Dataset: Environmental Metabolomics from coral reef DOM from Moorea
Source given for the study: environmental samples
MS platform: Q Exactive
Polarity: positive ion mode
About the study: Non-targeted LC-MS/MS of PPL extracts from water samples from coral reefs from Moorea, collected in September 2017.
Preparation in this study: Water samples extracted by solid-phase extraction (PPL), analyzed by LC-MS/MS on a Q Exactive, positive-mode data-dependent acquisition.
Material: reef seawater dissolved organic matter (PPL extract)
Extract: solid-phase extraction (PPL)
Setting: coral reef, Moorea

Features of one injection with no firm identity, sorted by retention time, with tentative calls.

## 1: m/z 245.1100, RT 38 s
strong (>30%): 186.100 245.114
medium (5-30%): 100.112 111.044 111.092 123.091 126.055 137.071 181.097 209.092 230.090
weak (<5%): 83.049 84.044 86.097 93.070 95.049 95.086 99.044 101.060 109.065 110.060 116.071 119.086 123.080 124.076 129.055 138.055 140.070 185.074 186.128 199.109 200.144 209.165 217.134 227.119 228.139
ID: By mass alone: 119.086 C9H11+, 116.071 C5H10NO2+, 101.060 C5H9O2+, 93.070 C7H9+, 86.097 C5H12N+.

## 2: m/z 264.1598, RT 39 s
strong (>30%): 264.160 [C15H22NO3+ (precursor)]
weak (<5%): 134.097 [C9H12N+ (loss of C6H10O3)] 144.065 [C6H10NO3+ (loss of C9H12)] 160.112 [C11H14N+ (loss of C4H8O3)] 178.086 [C10H12NO2+ (loss of C5H10O)] 190.086 [C11H12NO2+ (loss of C4H10O)] 190.123 [C12H16NO+ (loss of C3H6O2)] 200.107 [C13H14NO+ (loss of C2H8O2)] 202.123 [C13H16NO+ (loss of C2H6O2)] 204.102 [C12H14NO2+ (loss of C3H8O)] 204.138 [C13H18NO+ (loss of C2H4O2)] 218.118 [C13H16NO2+ (loss of C2H6O)] 218.152 220.133 [C13H18NO2+ (loss of C2H4O)] 222.113 [C12H16NO3+ (loss of C3H6)] 228.104 228.139 [C15H18NO+ (loss of 2 H2O)] 246.112 246.150
ID: Ion formula C15H22NO3+; adduct and structure open.

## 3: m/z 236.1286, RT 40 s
strong (>30%): 236.128 [C13H18NO3+ (precursor)]
medium (5-30%): 159.065 218.118 [C13H16NO2+ (loss of H2O)]
weak (<5%): 84.045 [C4H6NO+ (loss of C9H12O2)] 86.060 [C4H8NO+ (loss of C9H10O2)] 86.097 [C5H12N+ (loss of C8H6O3)] 88.076 [C4H10NO+ (loss of C9H8O2)] 97.029 [C5H5O2+ (loss of C8H13NO)] 98.060 [C5H8NO+ (loss of C8H10O2)] 100.112 [C6H14N+ (loss of C7H4O3)] 121.076 126.055 [C6H8NO2+ (loss of C7H10O)] 132.102 [C6H14NO2+ (loss of C7H4O)] 134.097 [C9H12N+ (loss of C4H6O3)] 138.055 [C7H8NO2+ (loss of C6H10O)] 141.055 [C7H9O3+ (loss of C6H9N)] 144.066 [C6H10NO3+ (loss of C7H8)] 146.081 [C6H12NO3+ (loss of C7H6)] 150.092 [C9H12NO+ (loss of C4H6O2)] 158.082 [C7H12NO3+ (loss of C6H6)] 158.097 [C11H12N+ (loss of C2H6O3)] 162.091 [C10H12NO+ (loss of C3H6O2)] 164.107 [C10H14NO+ (loss of C3H4O2)] 168.066 [C8H10NO3+ (loss of C5H8)] 172.112 [C12H14N+ (loss of CH2O2 + H2O)] 174.128 [C12H16N+ (loss of CH2O3)] 176.107 [C11H14NO+ (loss of C2H4O2)] 177.055 [C10H9O3+ (loss of C3H9N)] 186.076 190.123 [C12H16NO+ (loss of CH2O2)] 192.102 [C11H14NO2+ (loss of C2H4O)] 192.137 200.108 [C13H14NO+ (loss of 2 H2O)] 204.087 204.123 218.154
ID: Ion C13H18NO3+, likely [M+H]+ of C13H17NO3; structure open.

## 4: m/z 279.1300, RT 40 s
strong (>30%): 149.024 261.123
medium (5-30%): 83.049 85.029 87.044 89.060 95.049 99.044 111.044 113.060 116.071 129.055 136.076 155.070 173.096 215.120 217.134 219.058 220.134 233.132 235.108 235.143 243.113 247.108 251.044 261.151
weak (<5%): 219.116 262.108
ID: By mass alone: 155.070 C8H11O3+, 136.076 C8H10NO+, 129.055 C6H9O3+, 116.071 C5H10NO2+, 113.060 C6H9O2+, 111.044 C6H7O2+, 99.044 C5H7O2+, 95.049 C6H7O+, 89.060 C4H9O2+, 87.044 C4H7O2+, 85.029 C4H5O2+, 83.049 C5H7O+.

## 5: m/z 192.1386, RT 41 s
strong (>30%): 192.138 [C12H18NO+ (precursor)]
medium (5-30%): 119.049 [C8H7O+ (*C(=O)c1cccc(C)c1)] 119.994
weak (<5%): 88.022 100.076 [C5H10NO+ (*C(=O)N(CC)CC)] 128.019 133.065 [C9H9O+ (loss of C3H9N)] 174.091 174.128 [C12H16N+ (loss of H2O)]
ID: Likely DEET, CCN(CC)C(=O)c1cccc(C)c1 (C12H17NO, [M+H]+). Likely class: Benzene and substituted derivatives.
Possible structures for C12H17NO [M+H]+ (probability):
DEET, CCN(CC)C(=O)c1cccc(C)c1, p=77%
not listed, p=23%

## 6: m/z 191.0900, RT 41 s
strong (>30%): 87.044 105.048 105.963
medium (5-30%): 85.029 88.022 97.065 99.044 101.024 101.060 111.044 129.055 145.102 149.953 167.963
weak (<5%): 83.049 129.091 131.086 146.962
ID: By mass alone: 145.102 C11H13+, 129.055 C6H9O3+, 101.060 C5H9O2+, 101.024 C4H5O3+, 99.044 C5H7O2+, 97.065 C6H9O+, 87.044 C4H7O2+, 85.029 C4H5O2+.

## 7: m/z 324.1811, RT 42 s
strong (>30%): 324.181 [C17H26NO5+ (precursor)]
weak (<5%): 110.060 [C6H8NO+] 138.128 [C9H16N+ (loss of C8H10O5)] 192.138 [C12H18NO+ (loss of C5H8O4)] 264.160 [C15H22NO3+ (loss of C2H4O2)] 279.142 306.100 306.139 306.171 [C17H24NO4+ (loss of H2O)] 307.095 307.129
ID: Best ion formula, uncertain: C17H26NO5+.

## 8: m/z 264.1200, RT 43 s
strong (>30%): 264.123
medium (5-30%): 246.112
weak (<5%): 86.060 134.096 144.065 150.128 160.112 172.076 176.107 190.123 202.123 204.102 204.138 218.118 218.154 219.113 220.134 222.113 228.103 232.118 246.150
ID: By mass alone: 150.128 C10H16N+, 144.065 C6H10NO3+, 86.060 C4H8NO+.

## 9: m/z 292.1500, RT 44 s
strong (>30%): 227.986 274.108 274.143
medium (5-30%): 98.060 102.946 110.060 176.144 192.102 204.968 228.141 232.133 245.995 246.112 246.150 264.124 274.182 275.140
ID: By mass alone: 110.060 C6H8NO+, 98.060 C5H8NO+.

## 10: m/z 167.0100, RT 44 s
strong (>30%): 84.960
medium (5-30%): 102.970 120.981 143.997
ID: Likely calcium adduct ion: CaC3H8N2O2Na+.

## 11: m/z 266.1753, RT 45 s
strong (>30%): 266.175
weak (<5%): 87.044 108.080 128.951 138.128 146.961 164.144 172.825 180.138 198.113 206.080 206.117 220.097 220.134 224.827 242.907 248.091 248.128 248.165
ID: Best ion formula, uncertain: C15H24NO3+.

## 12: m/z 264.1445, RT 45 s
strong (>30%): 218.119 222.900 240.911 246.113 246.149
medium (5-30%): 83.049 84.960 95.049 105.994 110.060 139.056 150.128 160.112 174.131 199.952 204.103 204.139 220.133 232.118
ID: Ion formula C11H22NO6+; adduct and structure open. A better scan would help confirm this.

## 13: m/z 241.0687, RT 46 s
strong (>30%): 181.047 [C7H10NaO4+ (loss of C2H4O2)] 241.067 [C9H14NaO6+ (precursor)]
medium (5-30%): 81.070 [C6H9+ (loss of C3H5NaO6)] 83.049 [C5H7O+ (loss of C4H7NaO5)] 93.070 [C7H9+ (loss of C2H5NaO6)] 95.086 [C7H11+ (loss of C2H3NaO6)] 97.065 [C6H9O+ (loss of C3H5NaO5)] 99.044 [C5H7O2+ (loss of C4H7NaO4)] 100.113 105.070 [C8H9+ (loss of CH5NaO6)] 107.049 [C7H7O+ (loss of C2H7NaO5)] 107.086 109.065 [C7H9O+ (loss of C2H5NaO5)] 109.101 111.080 [C7H11O+ (loss of C2H3NaO5)] 121.065 [C8H9O+ (loss of CH5NaO5)] 121.101 135.044 [C8H7O2+ (loss of CH7NaO4)] 135.081 135.117 142.939 149.096 153.091 159.066 [C7H11O4+ (loss of C2H3NaO2)] 163.076 163.112 167.070 [C9H11O3+ (loss of H3NaO3)] 177.092 177.127 181.085 195.102 195.120 195.138 196.126 223.095 223.133
ID: Best ion formula, uncertain: C9H14NaO6+.
Possible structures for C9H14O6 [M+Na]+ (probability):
triacetin, CC(=O)OCC(COC(C)=O)OC(C)=O, p=30%
not listed, p=70%

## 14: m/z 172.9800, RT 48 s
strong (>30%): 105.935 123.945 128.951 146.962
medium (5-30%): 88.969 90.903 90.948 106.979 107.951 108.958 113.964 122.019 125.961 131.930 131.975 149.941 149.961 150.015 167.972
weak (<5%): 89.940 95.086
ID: Likely inorganic or metal-containing ion.

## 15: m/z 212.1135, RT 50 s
strong (>30%): 85.029 [C4H5O2+ (loss of C3H13NO4)] 127.039 [C6H7O3+ (loss of CH11NO3)] 145.050 [C6H9O4+ (loss of CH9NO2)]
medium (5-30%): 97.029 [C5H5O2+ (loss of C2H13NO4)] 99.044 [C5H7O2+ (loss of C2H11NO4)] 163.060 [C6H11O5+ (loss of CH7NO)] 180.087 [C6H14NO5+ (loss of CH4O)]
ID: Tentatively Methyl beta-galactoside, COC1OC(CO)C(O)C(O)C1O or a related isomer (C7H14O6, [M+NH4]+). Likely class: Organooxygen compounds.
Possible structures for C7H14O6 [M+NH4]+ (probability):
Methyl beta-galactoside, COC1OC(CO)C(O)C(O)C1O, p=51%
1-(5-hydroxy-4-methoxy-1,3-dioxan-2-yl)ethane-1,2-diol, COC1OC(C(O)CO)OCC1O, p=11%
not listed, p=38%

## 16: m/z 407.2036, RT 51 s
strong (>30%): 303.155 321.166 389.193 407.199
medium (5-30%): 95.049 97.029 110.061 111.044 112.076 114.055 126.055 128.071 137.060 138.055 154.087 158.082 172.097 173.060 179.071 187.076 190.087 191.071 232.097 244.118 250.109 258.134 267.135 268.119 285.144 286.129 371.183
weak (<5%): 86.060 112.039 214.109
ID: Ranked ion formulas (unconfirmed): C17H31N2O9+ (84% of fragment height). Neutral losses: H2O to 389.193, 2 H2O to 371.183. By mass alone: 172.097 C8H14NO3+, 158.082 C7H12NO3+, 138.055 C7H8NO2+, 137.060 C8H9O2+, 128.071 C6H10NO2+, 126.055 C6H8NO2+, 114.055 C5H8NO2+, 112.076 C6H10NO+, 111.044 C6H7O2+, 110.061 C6H8NO+, 97.029 C5H5O2+, 95.049 C6H7O+.
